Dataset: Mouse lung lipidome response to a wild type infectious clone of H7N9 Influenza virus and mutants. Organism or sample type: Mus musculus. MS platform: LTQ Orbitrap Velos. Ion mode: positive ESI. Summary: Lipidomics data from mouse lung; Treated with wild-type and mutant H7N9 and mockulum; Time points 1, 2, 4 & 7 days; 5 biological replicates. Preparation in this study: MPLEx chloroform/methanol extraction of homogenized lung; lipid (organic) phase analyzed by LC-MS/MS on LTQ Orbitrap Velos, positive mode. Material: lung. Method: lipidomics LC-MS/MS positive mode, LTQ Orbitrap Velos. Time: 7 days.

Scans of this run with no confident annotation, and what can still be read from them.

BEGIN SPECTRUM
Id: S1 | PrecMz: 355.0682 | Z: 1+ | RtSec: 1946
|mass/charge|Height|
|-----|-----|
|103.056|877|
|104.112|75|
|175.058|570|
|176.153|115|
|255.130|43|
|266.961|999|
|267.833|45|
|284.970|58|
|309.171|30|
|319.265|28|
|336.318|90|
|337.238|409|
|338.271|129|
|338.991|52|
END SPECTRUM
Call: Reads as siloxane background ion. A better scan would help confirm this.

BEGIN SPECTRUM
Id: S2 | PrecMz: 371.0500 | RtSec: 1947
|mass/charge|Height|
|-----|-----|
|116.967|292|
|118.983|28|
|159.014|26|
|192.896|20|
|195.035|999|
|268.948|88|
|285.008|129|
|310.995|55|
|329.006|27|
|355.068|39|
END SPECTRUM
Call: Ranked ion formulas (unconfirmed): C15H13F2N2O5S+ (67% of fragment height). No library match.

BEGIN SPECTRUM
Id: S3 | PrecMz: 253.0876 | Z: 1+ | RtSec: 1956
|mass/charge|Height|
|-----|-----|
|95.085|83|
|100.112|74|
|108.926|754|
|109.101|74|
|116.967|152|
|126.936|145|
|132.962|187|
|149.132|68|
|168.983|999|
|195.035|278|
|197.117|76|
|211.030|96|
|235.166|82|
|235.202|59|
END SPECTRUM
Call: Small ions: 149.132 C11H17+, 109.101 C8H13+, 95.085 C7H11+. No formula scored well. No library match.

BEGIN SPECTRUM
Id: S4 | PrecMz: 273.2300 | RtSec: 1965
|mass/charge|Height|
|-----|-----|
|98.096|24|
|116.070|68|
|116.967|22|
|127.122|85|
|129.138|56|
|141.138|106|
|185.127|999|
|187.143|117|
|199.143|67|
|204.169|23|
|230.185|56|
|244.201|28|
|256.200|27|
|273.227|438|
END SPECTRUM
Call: Small ions: 141.138 C8H17N2+, 129.138 C7H17N2+, 127.122 C7H15N2+. No formula scored well. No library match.

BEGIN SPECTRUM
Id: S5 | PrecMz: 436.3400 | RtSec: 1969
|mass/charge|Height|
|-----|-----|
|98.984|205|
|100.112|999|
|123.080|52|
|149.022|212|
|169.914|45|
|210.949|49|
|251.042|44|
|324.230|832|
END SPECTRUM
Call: Small ions: 123.080 C8H11O+, 100.112 C6H14N+. No formula scored well. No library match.

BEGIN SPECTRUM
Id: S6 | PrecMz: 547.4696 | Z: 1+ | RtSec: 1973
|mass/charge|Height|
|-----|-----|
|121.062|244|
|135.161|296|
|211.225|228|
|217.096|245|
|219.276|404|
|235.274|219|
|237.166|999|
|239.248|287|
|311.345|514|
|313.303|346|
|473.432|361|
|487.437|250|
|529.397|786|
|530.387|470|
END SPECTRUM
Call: The ion is C35H63O4+. A better scan would help confirm this. Some main peaks are unassigned, so the spectrum may be mixed.

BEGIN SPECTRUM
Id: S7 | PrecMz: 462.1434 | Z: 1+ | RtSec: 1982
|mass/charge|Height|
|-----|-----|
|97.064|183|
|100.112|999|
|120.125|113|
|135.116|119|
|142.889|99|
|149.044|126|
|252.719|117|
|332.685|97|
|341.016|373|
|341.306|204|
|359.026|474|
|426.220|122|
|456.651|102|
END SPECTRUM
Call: Reads as siloxane background ion.

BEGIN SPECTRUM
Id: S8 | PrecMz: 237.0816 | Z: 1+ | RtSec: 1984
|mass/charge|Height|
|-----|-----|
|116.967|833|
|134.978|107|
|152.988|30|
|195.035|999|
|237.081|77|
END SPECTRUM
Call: Reads as calcium adduct ion (CaC8H21O3S+).

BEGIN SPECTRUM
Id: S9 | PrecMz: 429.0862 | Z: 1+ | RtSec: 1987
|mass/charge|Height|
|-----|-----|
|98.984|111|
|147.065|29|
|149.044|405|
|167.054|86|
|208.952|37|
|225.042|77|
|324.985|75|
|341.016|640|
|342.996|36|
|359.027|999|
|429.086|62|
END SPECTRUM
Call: Reads as siloxane background ion.

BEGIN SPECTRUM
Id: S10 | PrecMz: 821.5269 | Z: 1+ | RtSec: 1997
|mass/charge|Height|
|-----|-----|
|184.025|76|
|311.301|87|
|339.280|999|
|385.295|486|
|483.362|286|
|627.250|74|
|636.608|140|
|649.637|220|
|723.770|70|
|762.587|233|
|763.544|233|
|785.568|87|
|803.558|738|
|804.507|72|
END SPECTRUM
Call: Best ion formula, uncertain: C46H78O10P+. A better scan would help confirm this.

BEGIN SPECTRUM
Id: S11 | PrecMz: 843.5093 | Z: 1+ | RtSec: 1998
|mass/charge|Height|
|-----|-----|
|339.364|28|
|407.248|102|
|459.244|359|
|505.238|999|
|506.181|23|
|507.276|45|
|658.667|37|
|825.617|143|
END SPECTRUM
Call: Best ion formula, uncertain: C46H77NaO10P+. A better scan would help confirm this.

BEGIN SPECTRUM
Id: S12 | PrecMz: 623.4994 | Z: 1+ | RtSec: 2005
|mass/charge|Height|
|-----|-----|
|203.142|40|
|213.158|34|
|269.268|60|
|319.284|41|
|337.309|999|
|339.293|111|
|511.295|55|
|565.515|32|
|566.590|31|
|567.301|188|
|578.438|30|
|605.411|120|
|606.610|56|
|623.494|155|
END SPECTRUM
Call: C41H67O4+; most likely C41H68O5 as [M+H-H2O]+. No structure assigned. Likely class: Glycerolipids. A better scan would help confirm this.
Fragment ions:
319.284 = C18H39O4+
337.309 = C22H41O2+
623.494 = precursor

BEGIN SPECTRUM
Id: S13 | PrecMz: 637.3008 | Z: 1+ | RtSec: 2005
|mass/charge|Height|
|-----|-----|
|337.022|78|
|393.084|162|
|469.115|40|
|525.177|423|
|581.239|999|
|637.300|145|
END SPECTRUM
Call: Losses from the precursor: C4H8 to 581.239. Ranked ion formulas (unconfirmed): C27H50NaO15+ (97% of fragment height). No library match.

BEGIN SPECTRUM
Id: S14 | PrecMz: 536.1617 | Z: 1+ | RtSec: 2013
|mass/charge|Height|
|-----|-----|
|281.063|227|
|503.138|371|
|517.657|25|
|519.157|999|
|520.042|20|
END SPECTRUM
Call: Reads as siloxane background ion. A better scan would help confirm this.

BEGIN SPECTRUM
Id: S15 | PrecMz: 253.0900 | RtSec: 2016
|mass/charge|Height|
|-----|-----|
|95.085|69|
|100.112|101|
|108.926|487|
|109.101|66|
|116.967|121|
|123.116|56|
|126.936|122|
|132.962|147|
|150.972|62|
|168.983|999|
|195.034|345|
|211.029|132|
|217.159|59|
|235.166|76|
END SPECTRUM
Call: Small ions: 123.116 C9H15+, 109.101 C8H13+, 95.085 C7H11+. No formula scored well. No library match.

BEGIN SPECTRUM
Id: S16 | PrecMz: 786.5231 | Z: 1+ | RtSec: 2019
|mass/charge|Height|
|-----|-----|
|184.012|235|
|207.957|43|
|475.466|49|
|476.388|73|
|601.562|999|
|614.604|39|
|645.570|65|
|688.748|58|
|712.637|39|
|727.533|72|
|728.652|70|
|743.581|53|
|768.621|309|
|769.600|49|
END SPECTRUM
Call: Best ion formula, uncertain: C42H77NO10P+.

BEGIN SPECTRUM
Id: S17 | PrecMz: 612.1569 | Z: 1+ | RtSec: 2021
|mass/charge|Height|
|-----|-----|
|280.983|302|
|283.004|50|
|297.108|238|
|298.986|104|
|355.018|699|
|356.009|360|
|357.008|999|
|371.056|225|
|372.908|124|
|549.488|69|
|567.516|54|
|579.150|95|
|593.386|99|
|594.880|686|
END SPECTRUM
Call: Reads as siloxane background ion. A better scan would help confirm this.

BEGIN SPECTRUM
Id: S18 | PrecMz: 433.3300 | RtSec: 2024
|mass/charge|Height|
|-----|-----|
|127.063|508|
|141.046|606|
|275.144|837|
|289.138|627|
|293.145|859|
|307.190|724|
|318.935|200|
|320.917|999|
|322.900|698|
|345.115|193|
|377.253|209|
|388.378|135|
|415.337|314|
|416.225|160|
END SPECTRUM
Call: Best ion formula, uncertain: C27H45O4+. A better scan would help confirm this. Some main peaks are unassigned, so the spectrum may be mixed.

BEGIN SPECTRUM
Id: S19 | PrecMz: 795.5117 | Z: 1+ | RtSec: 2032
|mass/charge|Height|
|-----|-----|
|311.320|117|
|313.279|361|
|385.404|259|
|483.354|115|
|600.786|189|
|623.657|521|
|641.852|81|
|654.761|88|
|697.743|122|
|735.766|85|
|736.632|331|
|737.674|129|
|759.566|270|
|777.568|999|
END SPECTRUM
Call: Best ion formula, uncertain: C44H76O10P+. Some main peaks are unassigned, so the spectrum may be mixed.

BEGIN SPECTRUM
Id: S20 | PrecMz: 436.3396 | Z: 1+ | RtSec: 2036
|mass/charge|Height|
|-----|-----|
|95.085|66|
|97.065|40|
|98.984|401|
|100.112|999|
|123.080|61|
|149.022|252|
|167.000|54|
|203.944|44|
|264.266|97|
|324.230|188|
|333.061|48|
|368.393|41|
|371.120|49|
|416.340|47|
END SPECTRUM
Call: Small ions: 123.080 C8H11O+, 100.112 C6H14N+, 95.085 C7H11+. No formula scored well. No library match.

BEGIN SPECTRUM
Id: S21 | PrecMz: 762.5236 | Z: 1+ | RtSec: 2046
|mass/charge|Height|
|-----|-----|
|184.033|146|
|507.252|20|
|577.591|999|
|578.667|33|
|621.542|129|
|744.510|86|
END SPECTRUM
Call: The ion is C40H77NO10P+. Likely class: Glycerophospholipids. A better scan would help confirm this.
Fragment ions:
577.591 = C39H77O2+
621.542 = C39H73O5+

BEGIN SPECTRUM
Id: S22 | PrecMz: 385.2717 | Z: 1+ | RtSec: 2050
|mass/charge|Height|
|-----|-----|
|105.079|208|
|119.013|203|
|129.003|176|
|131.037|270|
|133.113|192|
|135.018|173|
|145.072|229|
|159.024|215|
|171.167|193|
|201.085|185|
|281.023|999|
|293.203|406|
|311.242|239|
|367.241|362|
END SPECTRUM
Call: The ion is C25H37O3+. A better scan would help confirm this. Some main peaks are unassigned, so the spectrum may be mixed.

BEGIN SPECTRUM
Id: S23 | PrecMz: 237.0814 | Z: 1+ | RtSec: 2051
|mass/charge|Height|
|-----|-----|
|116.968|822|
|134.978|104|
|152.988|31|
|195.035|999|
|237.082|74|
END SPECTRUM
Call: Reads as calcium adduct ion (CaC8H21O3S+).

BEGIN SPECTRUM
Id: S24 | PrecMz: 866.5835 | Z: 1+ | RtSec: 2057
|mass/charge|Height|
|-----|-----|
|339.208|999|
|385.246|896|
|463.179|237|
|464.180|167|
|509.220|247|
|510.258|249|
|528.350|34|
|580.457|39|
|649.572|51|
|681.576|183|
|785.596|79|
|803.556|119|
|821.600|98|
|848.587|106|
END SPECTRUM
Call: A weak lead: PS 42:5, C48H84NO10P, [M+H]+.

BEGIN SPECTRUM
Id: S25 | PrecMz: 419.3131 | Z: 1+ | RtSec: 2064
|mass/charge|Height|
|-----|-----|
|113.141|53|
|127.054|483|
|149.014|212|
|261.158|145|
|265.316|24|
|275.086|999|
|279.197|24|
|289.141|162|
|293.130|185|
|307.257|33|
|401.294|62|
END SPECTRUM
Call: The ion is C26H43O4+. A better scan would help confirm this. Some main peaks are unassigned, so the spectrum may be mixed.

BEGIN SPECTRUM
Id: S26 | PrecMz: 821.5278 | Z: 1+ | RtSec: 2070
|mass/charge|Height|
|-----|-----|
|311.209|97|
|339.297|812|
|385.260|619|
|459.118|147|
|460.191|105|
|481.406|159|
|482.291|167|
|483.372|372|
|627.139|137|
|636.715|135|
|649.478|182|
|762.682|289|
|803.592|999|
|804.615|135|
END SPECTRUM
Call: Best ion formula, uncertain: C46H78O10P+. A better scan would help confirm this. Some main peaks are unassigned, so the spectrum may be mixed.

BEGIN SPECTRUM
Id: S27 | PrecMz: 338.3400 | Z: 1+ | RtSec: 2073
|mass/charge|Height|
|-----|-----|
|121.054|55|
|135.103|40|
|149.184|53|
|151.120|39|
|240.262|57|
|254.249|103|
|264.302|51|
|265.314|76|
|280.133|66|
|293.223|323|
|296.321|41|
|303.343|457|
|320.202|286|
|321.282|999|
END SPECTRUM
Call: Best ion formula, uncertain: C22H44NO+. A better scan would help confirm this. Some main peaks are unassigned, so the spectrum may be mixed.

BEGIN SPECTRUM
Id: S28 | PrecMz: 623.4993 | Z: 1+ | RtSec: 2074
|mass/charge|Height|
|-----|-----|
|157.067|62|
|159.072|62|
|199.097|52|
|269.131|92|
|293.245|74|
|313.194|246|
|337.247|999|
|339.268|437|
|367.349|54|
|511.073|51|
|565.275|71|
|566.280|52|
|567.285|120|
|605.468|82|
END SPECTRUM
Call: The ion is C41H67O4+. A better scan would help confirm this. Some main peaks are unassigned, so the spectrum may be mixed.

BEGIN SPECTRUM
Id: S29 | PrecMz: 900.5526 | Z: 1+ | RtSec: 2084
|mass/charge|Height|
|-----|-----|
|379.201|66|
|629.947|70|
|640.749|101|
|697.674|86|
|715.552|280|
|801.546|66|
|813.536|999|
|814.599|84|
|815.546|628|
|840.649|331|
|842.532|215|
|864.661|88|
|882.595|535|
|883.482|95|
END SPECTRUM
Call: Best ion formula, uncertain: C47H83NO13P+. This ion alone may not settle the call.
